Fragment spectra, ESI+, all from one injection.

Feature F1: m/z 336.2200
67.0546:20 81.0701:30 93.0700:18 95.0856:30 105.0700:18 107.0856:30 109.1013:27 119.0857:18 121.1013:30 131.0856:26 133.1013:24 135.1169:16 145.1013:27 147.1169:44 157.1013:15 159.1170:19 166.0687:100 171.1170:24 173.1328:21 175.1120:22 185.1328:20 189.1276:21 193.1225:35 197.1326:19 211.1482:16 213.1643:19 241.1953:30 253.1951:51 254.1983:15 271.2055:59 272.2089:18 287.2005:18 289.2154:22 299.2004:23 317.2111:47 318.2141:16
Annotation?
By mass alone: 173.1328 C13H17+, 171.1170 C13H15+, 159.1170 C12H15+, 157.1013 C12H13+, 147.1169 C11H15+, 145.1013 C11H13+, 135.1169 C10H15+, 133.1013 C10H13+, 131.0856 C10H11+, 121.1013 C9H13+, 119.0857 C9H11+, 109.1013 C8H13+, 107.0856 C8H11+, 105.0700 C8H9+, 95.0856 C7H11+, 93.0700 C7H9+, 81.0701 C6H9+, 67.0546 C5H7+. It comes off at 3.6 min.

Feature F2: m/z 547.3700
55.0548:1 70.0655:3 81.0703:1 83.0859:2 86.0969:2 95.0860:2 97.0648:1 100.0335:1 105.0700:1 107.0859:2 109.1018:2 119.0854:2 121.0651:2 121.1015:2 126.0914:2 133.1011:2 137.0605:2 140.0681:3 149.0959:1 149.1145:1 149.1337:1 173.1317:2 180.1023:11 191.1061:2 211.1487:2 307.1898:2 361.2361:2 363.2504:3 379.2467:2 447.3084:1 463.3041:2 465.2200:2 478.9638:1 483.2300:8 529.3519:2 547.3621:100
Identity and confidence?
By mass alone: 133.1011 C10H13+, 121.1015 C9H13+, 119.0854 C9H11+, 109.1018 C8H13+, 107.0859 C8H11+, 105.0700 C8H9+, 95.0860 C7H11+, 86.0969 C5H12N+, 83.0859 C6H11+, 81.0703 C6H9+, 70.0655 C4H8N+, 55.0548 C4H7+. Possible markers: 86.0969 (leucine or isoleucine immonium), 70.0655 (proline immonium). It comes off at 3.6 min.

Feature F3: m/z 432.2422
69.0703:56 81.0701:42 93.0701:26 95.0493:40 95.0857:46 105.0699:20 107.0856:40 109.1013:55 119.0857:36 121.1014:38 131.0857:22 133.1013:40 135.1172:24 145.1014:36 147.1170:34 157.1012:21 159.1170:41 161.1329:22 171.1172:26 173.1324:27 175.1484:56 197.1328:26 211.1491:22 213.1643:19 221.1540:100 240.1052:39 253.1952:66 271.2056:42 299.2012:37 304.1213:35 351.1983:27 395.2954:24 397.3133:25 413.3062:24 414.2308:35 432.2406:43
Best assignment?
Tentative composition C21H38NO6S+. It comes off at 3.5 min.
Peak assignments: 432.2406 = precursor; 414.2308 = C21H36NO5S+ (loss of H2O); 351.1983 = C20H31O3S+ (loss of CH7NO3); 304.1213 = C13H22NO5S+; 299.2012 = C20H27O2+; 271.2056 = C19H27O+; 253.1952 = C19H25+; 240.1052 = C12H18NO2S+; 221.1540 = C14H21O2+; 213.1643 = C16H21+; 211.1491 = C16H19+; 197.1328 = C15H17+; 175.1484 = C13H19+; 173.1324 = C13H17+; 171.1172 = C13H15+; 161.1329 = C12H17+; 159.1170 = C12H15+; 157.1012 = C12H13+; 147.1170 = C11H15+; 145.1014 = C11H13+; 135.1172 = C10H15+; 133.1013 = C10H13+; 131.0857 = C10H11+; 121.1014 = C9H13+; 119.0857 = C9H11+; 109.1013 = C8H13+; 107.0856 = C8H11+; 105.0699 = C8H9+; 95.0857 = C7H11+; 95.0493 = C6H7O+; 93.0701 = C7H9+; 81.0701 = C6H9+; 69.0703 = C5H9+

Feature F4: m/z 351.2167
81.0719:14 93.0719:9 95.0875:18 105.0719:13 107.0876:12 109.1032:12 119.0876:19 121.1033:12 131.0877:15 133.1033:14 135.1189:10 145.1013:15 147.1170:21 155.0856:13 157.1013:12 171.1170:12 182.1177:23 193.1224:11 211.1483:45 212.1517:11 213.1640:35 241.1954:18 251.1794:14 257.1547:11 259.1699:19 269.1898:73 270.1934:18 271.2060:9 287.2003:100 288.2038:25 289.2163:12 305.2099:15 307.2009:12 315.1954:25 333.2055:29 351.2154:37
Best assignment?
C20H31O5+; most likely C20H30O5 as [M+H]+. No structure assigned. It comes off at 3.5 min.
Peak assignments: 351.2154 = precursor; 333.2055 = C20H29O4+ (loss of H2O); 315.1954 = C20H27O3+ (loss of 2 H2O); 305.2099 = C19H29O3+ (loss of CH2O2); 289.2163 = C19H29O2+ (loss of CH2O3); 287.2003 = C19H27O2+ (loss of CH2O2 + H2O); 271.2060 = C19H27O+ (loss of CH4O4); 269.1898 = C19H25O+ (loss of CH6O4); 259.1699 = C17H23O2+ (loss of C3H8O3); 257.1547 = C17H21O2+ (loss of C3H10O3); 251.1794 = C19H23+; 241.1954 = C18H25+; 213.1640 = C16H21+; 193.1224 = C12H17O2+; 171.1170 = C13H15+; 157.1013 = C12H13+; 155.0856 = C12H11+; 147.1170 = C11H15+; 145.1013 = C11H13+

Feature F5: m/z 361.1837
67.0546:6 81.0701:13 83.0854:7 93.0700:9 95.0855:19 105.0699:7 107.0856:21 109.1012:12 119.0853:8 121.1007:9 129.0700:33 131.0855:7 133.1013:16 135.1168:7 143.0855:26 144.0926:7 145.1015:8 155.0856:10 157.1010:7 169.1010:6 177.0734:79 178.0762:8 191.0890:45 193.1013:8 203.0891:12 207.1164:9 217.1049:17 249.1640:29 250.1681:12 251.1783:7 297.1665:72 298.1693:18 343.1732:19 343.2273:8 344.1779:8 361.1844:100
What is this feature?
Tentative formulas, best first: C21H29O3S+, score 0.76. Under C21H29O3S+: peaks explained: 343.1732 C21H27O2S+, 297.1665 C20H25S+, 251.1783 C19H23+, 249.1640 C19H21+, 217.1049 C14H17S+, 207.1164 C16H15+, 203.0891 C13H15S+, 193.1013 C15H13+, 191.0890 C12H15S+, 177.0734 C11H13S+, 169.1010 C13H13+, 157.1010 C12H13+, 155.0856 C12H11+, 145.1015 C11H13+, 143.0855 C11H11+, 135.1168 C10H15+, 133.1013 C10H13+, 131.0855 C10H11+, 129.0700 C10H9+, 121.1007 C9H13+, 119.0853 C9H11+, 109.1012 C8H13+, 107.0856 C8H11+, 105.0699 C8H9+, 95.0855 C7H11+, 93.0700 C7H9+, 83.0854 C6H11+, 81.0701 C6H9+, 67.0546 C5H7+. Losses from the precursor: H2O to 343.1732, CH2O2 + H2O to 297.1665. It comes off at 3.6 min.

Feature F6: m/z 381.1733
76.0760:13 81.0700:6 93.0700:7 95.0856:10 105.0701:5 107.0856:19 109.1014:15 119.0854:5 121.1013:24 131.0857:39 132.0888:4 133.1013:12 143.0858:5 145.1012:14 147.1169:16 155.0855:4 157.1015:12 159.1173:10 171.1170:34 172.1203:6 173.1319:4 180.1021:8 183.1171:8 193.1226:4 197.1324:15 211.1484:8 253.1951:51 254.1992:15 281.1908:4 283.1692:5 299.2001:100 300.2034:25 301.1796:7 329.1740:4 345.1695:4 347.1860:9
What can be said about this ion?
By mass alone: 171.1170 C13H15+, 159.1173 C12H15+, 157.1015 C12H13+, 147.1169 C11H15+, 145.1012 C11H13+, 143.0858 C11H11+, 133.1013 C10H13+, 131.0857 C10H11+, 121.1013 C9H13+, 109.1014 C8H13+, 107.0856 C8H11+, 95.0856 C7H11+, 93.0700 C7H9+, 81.0700 C6H9+, 76.0760 C3H10NO+. It comes off at 3.5 min.

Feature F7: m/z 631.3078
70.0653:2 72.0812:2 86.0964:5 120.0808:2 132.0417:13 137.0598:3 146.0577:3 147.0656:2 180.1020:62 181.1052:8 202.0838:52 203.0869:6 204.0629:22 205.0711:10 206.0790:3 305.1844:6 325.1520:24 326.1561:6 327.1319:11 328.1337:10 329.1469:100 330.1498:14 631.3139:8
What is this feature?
Tentative composition C33H44N4NaO7+. It comes off at 3.6 min.
Peak assignments: 631.3139 = precursor; 328.1337 = C22H18NO2+; 202.0838 = C10H13NNaO2+; 180.1020 = C10H14NO2+; 132.0417 = C6H7NNaO+; 86.0964 = C5H12N+
Candidates for C33H44N4O7 [M+Na]+, with the chance of each: CCC1=C(C)C(Cc2[nH]c(Cc3[nH]c(CC4NC(=O)C(C)=C4CCO)c(C)c3CCC(=O)O)c(CCC(=O)O)c2C)NC1=O, p=25%; other, p=75%

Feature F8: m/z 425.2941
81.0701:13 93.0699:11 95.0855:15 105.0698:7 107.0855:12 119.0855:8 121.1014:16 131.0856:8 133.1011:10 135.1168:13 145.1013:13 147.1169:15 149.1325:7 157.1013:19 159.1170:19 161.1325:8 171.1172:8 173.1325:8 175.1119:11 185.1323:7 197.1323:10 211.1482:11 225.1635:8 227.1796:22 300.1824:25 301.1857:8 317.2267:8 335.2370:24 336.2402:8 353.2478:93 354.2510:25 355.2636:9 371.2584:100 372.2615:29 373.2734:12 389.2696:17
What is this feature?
By mass alone: 173.1325 C13H17+, 171.1172 C13H15+, 161.1325 C12H17+, 159.1170 C12H15+, 157.1013 C12H13+, 149.1325 C11H17+, 147.1169 C11H15+, 145.1013 C11H13+, 135.1168 C10H15+, 133.1011 C10H13+, 131.0856 C10H11+, 121.1014 C9H13+, 119.0855 C9H11+, 107.0855 C8H11+, 105.0698 C8H9+, 95.0855 C7H11+, 93.0699 C7H9+, 81.0701 C6H9+. It comes off at 3.6 min.

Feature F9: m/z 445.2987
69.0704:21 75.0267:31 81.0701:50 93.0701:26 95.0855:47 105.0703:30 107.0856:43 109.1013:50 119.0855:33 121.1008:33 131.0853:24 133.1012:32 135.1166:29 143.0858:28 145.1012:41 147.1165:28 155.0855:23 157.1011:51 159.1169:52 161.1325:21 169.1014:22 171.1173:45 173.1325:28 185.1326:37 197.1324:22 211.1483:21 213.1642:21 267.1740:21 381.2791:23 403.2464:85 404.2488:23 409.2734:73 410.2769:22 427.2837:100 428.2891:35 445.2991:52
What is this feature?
By mass alone: 173.1325 C13H17+, 171.1173 C13H15+, 169.1014 C13H13+, 161.1325 C12H17+, 159.1169 C12H15+, 157.1011 C12H13+, 155.0855 C12H11+, 147.1165 C11H15+, 145.1012 C11H13+, 143.0858 C11H11+, 135.1166 C10H15+, 133.1012 C10H13+, 131.0853 C10H11+, 121.1008 C9H13+, 119.0855 C9H11+, 109.1013 C8H13+, 107.0856 C8H11+, 105.0703 C8H9+, 95.0855 C7H11+, 93.0701 C7H9+, 81.0701 C6H9+, 69.0704 C5H9+. It comes off at 3.6 min.

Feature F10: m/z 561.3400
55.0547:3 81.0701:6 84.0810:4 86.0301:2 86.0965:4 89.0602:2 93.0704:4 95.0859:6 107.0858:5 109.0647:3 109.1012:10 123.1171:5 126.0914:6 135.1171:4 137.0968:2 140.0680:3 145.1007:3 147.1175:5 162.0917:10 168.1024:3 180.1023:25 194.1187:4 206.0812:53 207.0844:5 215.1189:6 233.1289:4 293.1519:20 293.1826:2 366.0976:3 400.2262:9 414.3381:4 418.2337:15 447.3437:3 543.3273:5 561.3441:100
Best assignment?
Tentative composition C32H49O8+. This scan alone may not settle the call. It comes off at 3.6 min.

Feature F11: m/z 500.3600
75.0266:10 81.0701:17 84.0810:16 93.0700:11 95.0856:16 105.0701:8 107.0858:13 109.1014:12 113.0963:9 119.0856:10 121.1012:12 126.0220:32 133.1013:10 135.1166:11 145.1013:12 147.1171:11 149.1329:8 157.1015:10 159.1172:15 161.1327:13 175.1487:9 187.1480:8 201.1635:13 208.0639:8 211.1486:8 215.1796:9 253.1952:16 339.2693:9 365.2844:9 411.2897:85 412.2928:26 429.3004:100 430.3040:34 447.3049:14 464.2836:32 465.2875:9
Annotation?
C27H50NO7+; most likely C27H46O7 as [M+NH4]+. No structure assigned. It comes off at 3.5 min.
Peak assignments: 429.3004 = C27H41O4+ (loss of H9NO3); 411.2897 = C27H39O3+ (loss of H11NO4); 365.2844 = C26H37O+; 339.2693 = C24H35O+; 253.1952 = C19H25+; 215.1796 = C16H23+; 211.1486 = C16H19+; 201.1635 = C15H21+; 187.1480 = C14H19+; 175.1487 = C13H19+; 161.1327 = C12H17+; 159.1172 = C12H15+; 157.1015 = C12H13+; 149.1329 = C11H17+; 147.1171 = C11H15+; 145.1013 = C11H13+; 135.1166 = C10H15+; 133.1013 = C10H13+; 121.1012 = C9H13+; 119.0856 = C9H11+; 113.0963 = C7H13O+; 109.1014 = C8H13+; 107.0858 = C8H11+; 105.0701 = C8H9+; 95.0856 = C7H11+; 93.0700 = C7H9+; 81.0701 = C6H9+

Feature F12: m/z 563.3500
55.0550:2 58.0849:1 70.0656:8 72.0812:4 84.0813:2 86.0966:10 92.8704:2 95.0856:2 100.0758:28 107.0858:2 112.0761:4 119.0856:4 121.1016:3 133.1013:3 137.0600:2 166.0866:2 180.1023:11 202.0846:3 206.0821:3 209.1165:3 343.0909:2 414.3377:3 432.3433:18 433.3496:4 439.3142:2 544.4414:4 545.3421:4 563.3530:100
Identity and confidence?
Tentative formulas, best first: C31H51N2O5S+, score 0.20. Losses from the precursor: H2O to 545.3421. By mass alone: 133.1013 C10H13+, 121.1016 C9H13+, 119.0856 C9H11+, 112.0761 C6H10NO+, 107.0858 C8H11+, 95.0856 C7H11+, 86.0966 C5H12N+, 84.0813 C5H10N+, 72.0812 C4H10N+, 70.0656 C4H8N+, 55.0550 C4H7+. Possible markers: 86.0966 (leucine or isoleucine immonium), 70.0656 (proline immonium). It comes off at 3.5 min.

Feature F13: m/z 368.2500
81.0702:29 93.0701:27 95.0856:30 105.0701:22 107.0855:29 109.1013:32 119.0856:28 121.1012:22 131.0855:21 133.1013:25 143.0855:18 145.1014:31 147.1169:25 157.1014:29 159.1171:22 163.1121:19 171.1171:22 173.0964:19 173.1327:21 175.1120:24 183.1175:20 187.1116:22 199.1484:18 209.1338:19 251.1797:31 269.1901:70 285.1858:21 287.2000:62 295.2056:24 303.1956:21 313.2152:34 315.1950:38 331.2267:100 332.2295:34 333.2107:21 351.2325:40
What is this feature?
Tentative composition C21H35O5+. The selected precursor is its M+1 isotope peak. It comes off at 3.5 min.

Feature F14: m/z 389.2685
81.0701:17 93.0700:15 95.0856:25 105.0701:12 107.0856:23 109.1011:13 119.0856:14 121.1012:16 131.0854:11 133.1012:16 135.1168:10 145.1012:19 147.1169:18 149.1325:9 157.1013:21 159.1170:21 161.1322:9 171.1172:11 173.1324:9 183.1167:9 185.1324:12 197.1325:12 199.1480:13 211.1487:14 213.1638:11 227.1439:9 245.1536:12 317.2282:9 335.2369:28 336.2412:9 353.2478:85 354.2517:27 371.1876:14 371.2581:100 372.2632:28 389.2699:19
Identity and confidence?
Composition C24H37O4+; not identified further. This scan alone may not settle the call. It comes off at 3.6 min.
Peak assignments: 389.2699 = precursor; 371.2581 = C24H35O3+ (loss of H2O); 353.2478 = C24H33O2+ (loss of 2 H2O); 335.2369 = C24H31O+ (loss of 3 H2O); 317.2282 = C24H29+ (loss of H8O4); 245.1536 = C16H21O2+; 227.1439 = C16H19O+; 213.1638 = C16H21+; 211.1487 = C16H19+; 199.1480 = C15H19+; 197.1325 = C15H17+; 185.1324 = C14H17+; 183.1167 = C14H15+; 173.1324 = C13H17+; 171.1172 = C13H15+; 161.1322 = C12H17+; 159.1170 = C12H15+; 157.1013 = C12H13+; 149.1325 = C11H17+; 147.1169 = C11H15+; 145.1012 = C11H13+; 135.1168 = C10H15+; 133.1012 = C10H13+; 131.0854 = C10H11+; 121.1012 = C9H13+; 119.0856 = C9H11+; 109.1011 = C8H13+; 107.0856 = C8H11+; 105.0701 = C8H9+; 95.0856 = C7H11+; 93.0700 = C7H9+; 81.0701 = C6H9+

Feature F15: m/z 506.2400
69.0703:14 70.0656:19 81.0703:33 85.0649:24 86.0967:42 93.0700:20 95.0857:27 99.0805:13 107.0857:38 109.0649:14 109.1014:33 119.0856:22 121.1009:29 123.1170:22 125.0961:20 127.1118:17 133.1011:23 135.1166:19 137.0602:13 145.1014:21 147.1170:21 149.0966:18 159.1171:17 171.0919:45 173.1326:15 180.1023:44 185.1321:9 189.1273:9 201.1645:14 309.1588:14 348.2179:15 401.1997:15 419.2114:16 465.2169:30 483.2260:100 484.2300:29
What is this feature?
By mass alone: 173.1326 C13H17+, 171.0919 C11H11N2+, 159.1171 C12H15+, 149.0966 C10H13O+, 147.1170 C11H15+, 145.1014 C11H13+, 135.1166 C10H15+, 133.1011 C10H13+, 123.1170 C9H15+, 121.1009 C9H13+, 119.0856 C9H11+, 109.1014 C8H13+, 107.0857 C8H11+, 95.0857 C7H11+, 93.0700 C7H9+, 86.0967 C5H12N+, 81.0703 C6H9+, 70.0656 C4H8N+, 69.0703 C5H9+. Possible markers: 86.0967 (leucine or isoleucine immonium), 70.0656 (proline immonium). It comes off at 3.5 min.

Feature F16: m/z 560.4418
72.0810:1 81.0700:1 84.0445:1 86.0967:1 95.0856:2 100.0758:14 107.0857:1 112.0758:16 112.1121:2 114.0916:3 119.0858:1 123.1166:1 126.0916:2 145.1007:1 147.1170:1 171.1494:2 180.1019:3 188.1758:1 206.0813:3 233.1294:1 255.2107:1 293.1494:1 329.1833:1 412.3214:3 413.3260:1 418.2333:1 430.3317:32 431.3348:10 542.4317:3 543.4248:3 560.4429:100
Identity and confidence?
C33H58N3O4+; most likely C33H57N3O4 as [M+H]+. No structure assigned. It comes off at 3.5 min.
Peak assignments: 560.4429 = precursor; 542.4317 = C33H56N3O3+ (loss of H2O); 430.3317 = C27H44NO3+; 412.3214 = C27H42NO2+; 206.0813 = C11H12NO3+; 180.1019 = C10H14NO2+; 171.1494 = C9H19N2O+; 126.0916 = C7H12NO+; 114.0916 = C6H12NO+; 112.1121 = C7H14N+; 112.0758 = C6H10NO+; 100.0758 = C5H10NO+; 95.0856 = C7H11+
Candidates for C33H57N3O4 [M+H]+, with the chance of each: CC(=O)NCCCCNCCCNC(=O)CC=C(C)C1CCC2C3C(O)CC4CC(O)CCC4(C)C3CCC12C (in silico), p=17%; other, p=83%

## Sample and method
Species: Rattus norvegicus
MS platform: Q Exactive
Material: feces
Dataset: ONR RatStudy
